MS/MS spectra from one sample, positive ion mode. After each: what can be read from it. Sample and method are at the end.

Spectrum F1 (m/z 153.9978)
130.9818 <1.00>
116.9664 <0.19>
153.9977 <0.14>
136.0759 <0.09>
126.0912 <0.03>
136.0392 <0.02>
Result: Likely inorganic or metal-containing ion. Confidence 0.80. Elutes at 0.6 min.

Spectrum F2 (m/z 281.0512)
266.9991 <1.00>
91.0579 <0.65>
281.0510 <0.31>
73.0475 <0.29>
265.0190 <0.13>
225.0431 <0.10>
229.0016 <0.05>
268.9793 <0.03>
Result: Likely siloxane background ion. Confidence 0.95. Elutes at 0.8 min.

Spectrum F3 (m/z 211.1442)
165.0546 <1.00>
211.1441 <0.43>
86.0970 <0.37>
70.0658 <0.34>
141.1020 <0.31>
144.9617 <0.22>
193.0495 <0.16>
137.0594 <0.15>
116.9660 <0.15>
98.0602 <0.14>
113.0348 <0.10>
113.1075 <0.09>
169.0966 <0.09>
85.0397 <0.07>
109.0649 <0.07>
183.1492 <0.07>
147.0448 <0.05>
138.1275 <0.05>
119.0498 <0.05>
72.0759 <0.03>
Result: Ion formula C11H19N2O2+; adduct and structure open. Elutes at 0.8 min.

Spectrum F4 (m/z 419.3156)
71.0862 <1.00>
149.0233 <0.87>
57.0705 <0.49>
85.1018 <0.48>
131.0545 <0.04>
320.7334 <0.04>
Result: Main product ions: 149.0233 C8H5O3+, 85.1018 C6H13+, 71.0862 C5H11+, 57.0705 C4H9+. C26H43O4+; most likely C26H42O4 as [M+H]+. No structure assigned. Class: Benzene and substituted derivatives. Confidence 0.98. Elutes at 0.8 min.
Possible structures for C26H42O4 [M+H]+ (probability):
- Diisononyl phthalate, CC(C)CCCCCCOC(=O)c1ccccc1C(=O)OCCCCCCC(C)C 0.30
- Bis(3,5,5-trimethylhexyl) phthalate, CC(CCOC(=O)c1ccccc1C(=O)OCCC(C)CC(C)(C)C)CC(C)(C)C 0.05
- bis(2,4-dimethylheptyl) benzene-1,2-dicarboxylate, CCCC(C)CC(C)COC(=O)c1ccccc1C(=O)OCC(C)CC(C)CCC 0.03
- not listed 0.62

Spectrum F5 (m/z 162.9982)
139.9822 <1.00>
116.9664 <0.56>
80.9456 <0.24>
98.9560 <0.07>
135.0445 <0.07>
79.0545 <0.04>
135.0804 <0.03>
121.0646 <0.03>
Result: Likely inorganic or metal-containing ion. Confidence 0.80. Elutes at 0.8 min.

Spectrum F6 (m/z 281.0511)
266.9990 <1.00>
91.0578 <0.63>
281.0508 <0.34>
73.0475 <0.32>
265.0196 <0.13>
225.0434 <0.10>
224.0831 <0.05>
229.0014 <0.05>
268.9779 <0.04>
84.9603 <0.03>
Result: Likely siloxane background ion. Confidence 0.95. Elutes at 0.7 min.

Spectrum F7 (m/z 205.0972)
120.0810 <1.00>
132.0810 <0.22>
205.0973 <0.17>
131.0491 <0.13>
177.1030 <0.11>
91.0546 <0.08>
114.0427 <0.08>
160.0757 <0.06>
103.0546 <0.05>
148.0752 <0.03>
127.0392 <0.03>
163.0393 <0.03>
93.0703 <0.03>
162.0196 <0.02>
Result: Main product ions: 132.0810 C9H10N+, 120.0810 C8H10N+. [M+H]+ of C11H12N2O2; a weak lead is O=C1CNC(=O)C(Cc2ccccc2)N1 or something close to it. Class: Carboxylic acids and derivatives. Confidence 0.58. Elutes at 0.7 min.
Possible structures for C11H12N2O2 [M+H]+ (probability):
- O=C1CNC(=O)C(Cc2ccccc2)N1 0.58
- not listed 0.42

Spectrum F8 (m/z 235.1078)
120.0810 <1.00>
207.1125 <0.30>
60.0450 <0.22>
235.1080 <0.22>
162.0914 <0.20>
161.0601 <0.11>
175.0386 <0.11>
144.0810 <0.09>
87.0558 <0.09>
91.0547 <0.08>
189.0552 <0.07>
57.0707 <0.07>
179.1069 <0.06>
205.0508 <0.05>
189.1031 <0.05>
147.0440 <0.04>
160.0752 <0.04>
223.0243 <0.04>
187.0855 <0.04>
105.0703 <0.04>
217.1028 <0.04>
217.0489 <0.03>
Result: Fragment formulas: 207.1125 C11H15N2O2+, 162.0914 C10H12NO+, 120.0810 C8H10N+, 60.0450 C2H6NO+. [M+H]+ of C12H14N2O3; a weak lead is CYCLO(-PHE-SER), O=C1NC(Cc2ccccc2)C(=O)NC1CO or something close to it. Class: Carboxylic acids and derivatives. Confidence 0.60. Elutes at 0.7 min.
Possible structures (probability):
- CYCLO(-PHE-SER), O=C1NC(Cc2ccccc2)C(=O)NC1CO as [M+H]+ 0.60
- Ser-phe, NC(CO)C(=O)NC(Cc1ccccc1)C(=O)O as [M+H-H2O]+ 0.06
- not listed 0.34

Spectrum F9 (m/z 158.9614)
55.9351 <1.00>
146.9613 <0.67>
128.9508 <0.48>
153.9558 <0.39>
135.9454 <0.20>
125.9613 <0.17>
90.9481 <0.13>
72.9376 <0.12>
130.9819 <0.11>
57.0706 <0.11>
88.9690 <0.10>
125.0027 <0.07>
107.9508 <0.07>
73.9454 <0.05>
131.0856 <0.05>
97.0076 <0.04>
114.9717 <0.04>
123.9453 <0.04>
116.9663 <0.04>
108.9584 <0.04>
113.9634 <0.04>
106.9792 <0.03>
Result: Likely inorganic or metal-containing ion. Confidence 0.80. Elutes at 0.7 min.

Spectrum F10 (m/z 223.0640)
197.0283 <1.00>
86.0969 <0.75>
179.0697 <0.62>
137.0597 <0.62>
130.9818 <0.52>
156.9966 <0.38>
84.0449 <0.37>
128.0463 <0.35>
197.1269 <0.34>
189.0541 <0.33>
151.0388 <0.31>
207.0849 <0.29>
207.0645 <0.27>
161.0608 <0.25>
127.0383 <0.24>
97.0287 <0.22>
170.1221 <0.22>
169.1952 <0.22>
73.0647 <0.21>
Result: Fragments with one fitting formula: 84.0449 C4H6NO+, 73.0647 C4H9O+. Elutes at 0.7 min.

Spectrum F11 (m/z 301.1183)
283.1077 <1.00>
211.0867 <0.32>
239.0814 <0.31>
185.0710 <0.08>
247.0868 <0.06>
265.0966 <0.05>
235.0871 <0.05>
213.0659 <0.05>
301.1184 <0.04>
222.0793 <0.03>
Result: Main product ions: 283.1077 C16H15N2O3+, 239.0814 C14H11N2O2+, 211.0867 C13H11N2O+, 185.0710 C11H9N2O+. Tentatively 3,4,5-trihydroxy-1-(9H-pyrido[3,4-b]indol-1-yl)pentan-1-one, O=C(CC(O)C(O)CO)c1nccc2c1[nH]c1ccccc12 (C16H16N2O4, [M+H]+). Confidence 0.64. Elutes at 0.8 min.
Possible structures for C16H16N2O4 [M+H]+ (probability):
- 3,4,5-trihydroxy-1-(9H-pyrido[3,4-b]indol-1-yl)pentan-1-one, O=C(CC(O)C(O)CO)c1nccc2c1[nH]c1ccccc12 0.64
- 3,4,5-trihydroxy-2-(9H-pyrido[3,4-b]indol-1-yl)pentanal, O=CC(c1nccc2c1[nH]c1ccccc12)C(O)C(O)CO 0.03
- not listed 0.33

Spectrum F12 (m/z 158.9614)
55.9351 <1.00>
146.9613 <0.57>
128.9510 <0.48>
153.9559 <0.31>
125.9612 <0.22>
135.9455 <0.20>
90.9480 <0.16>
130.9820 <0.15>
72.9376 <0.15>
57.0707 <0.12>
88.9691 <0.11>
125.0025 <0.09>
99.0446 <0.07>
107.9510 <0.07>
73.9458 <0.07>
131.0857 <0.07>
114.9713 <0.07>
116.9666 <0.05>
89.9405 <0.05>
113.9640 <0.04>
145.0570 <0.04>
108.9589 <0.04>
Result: Likely inorganic or metal-containing ion. Confidence 0.80. Elutes at 0.7 min.

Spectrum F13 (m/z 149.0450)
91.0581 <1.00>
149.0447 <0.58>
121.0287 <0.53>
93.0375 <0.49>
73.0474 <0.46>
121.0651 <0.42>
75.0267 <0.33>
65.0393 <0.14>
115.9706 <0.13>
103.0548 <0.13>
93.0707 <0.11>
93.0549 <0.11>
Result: Fragments with one fitting formula: 93.0549 C3H9O3+. Elutes at 0.7 min.

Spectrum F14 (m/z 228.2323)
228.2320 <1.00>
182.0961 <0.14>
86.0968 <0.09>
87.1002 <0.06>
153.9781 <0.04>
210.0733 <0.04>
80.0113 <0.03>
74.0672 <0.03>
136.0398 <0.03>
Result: Ion formula C14H30NO+; adduct and structure open. A better scan would help confirm this. Elutes at 0.8 min.

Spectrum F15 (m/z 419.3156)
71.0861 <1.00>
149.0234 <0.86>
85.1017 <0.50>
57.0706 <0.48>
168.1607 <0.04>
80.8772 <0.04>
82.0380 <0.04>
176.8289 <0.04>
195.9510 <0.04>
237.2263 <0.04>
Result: Fragments: 149.0234 C8H5O3+, 71.0861 C5H11+. C26H43O4+; most likely C26H42O4 as [M+H]+. No structure assigned. Class: Benzene and substituted derivatives. Confidence 0.97. Elutes at 0.7 min.
Possible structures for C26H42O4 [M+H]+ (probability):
- Diisononyl phthalate, CC(C)CCCCCCOC(=O)c1ccccc1C(=O)OCCCCCCC(C)C 0.30
- Bis(3,5,5-trimethylhexyl) phthalate, CC(CCOC(=O)c1ccccc1C(=O)OCCC(C)CC(C)(C)C)CC(C)(C)C 0.05
- bis(2,4-dimethylheptyl) benzene-1,2-dicarboxylate, CCCC(C)CC(C)COC(=O)c1ccccc1C(=O)OCC(C)CC(C)CCC 0.03
- not listed 0.62

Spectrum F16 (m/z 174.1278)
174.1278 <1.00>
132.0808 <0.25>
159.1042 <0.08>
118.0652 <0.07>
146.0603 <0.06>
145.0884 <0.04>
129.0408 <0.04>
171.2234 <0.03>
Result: Fragment formulas: 132.0808 C9H10N+, 118.0652 C8H8N+. [M+H]+ of C12H15N, probably 2,2,4-Trimethyl-1,2-dihydroquinoline, CC1=CC(C)(C)Nc2ccccc21. Confidence 0.74. Elutes at 0.8 min.
Possible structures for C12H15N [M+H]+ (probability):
- 2,2,4-Trimethyl-1,2-dihydroquinoline, CC1=CC(C)(C)Nc2ccccc21 0.74
- not listed 0.26

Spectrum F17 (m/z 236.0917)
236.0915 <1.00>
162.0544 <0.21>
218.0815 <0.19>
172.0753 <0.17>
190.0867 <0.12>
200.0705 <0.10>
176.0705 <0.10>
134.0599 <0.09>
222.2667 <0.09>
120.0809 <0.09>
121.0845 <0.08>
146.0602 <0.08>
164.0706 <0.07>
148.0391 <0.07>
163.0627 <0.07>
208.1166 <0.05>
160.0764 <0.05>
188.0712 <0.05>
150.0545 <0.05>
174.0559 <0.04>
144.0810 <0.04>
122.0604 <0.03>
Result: Peaks explained: 218.0815 C12H12NO3+, 162.0544 C9H8NO2+. C12H14NO4+; most likely C12H13NO4 as [M+H]+. No structure assigned. Confidence 0.78. Elutes at 0.7 min.

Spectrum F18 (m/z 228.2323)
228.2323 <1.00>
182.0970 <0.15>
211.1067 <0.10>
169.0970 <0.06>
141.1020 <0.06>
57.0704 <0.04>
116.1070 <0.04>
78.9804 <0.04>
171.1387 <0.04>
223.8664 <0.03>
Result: Ion formula probably C14H30NO+. A better scan would help confirm this. Elutes at 0.7 min.

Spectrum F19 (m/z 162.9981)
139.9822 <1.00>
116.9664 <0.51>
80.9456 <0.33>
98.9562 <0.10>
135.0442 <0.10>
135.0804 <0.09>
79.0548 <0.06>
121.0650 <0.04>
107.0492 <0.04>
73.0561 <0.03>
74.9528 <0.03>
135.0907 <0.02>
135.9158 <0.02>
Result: Likely inorganic or metal-containing ion. Confidence 0.80. Elutes at 0.7 min.

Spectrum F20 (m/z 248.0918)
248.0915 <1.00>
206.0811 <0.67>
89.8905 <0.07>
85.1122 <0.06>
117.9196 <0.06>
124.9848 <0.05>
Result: Ion formula probably C13H14NO4+. Confidence 0.79. Elutes at 0.8 min.

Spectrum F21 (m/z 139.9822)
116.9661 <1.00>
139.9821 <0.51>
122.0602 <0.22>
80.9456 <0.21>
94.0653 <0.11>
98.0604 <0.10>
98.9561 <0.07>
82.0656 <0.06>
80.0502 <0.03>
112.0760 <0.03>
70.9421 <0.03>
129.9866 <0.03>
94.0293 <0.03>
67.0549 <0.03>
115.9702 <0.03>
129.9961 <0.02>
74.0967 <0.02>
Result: Likely inorganic or metal-containing ion. Confidence 0.80. Elutes at 0.8 min.

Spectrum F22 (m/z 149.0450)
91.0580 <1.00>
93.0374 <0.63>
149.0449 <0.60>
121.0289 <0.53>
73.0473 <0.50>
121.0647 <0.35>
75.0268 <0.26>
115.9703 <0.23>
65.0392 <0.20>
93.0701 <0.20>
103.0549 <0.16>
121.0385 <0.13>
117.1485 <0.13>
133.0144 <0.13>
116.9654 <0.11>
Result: Unknown. Elutes at 0.8 min.

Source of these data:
Listed for the study as a whole: Botrytis cinerea, Bacillus subtilis
MS platform: Q Exactive HF
Sample: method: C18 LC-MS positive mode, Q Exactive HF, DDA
Title: Botrytis-Bacillus - Interaction
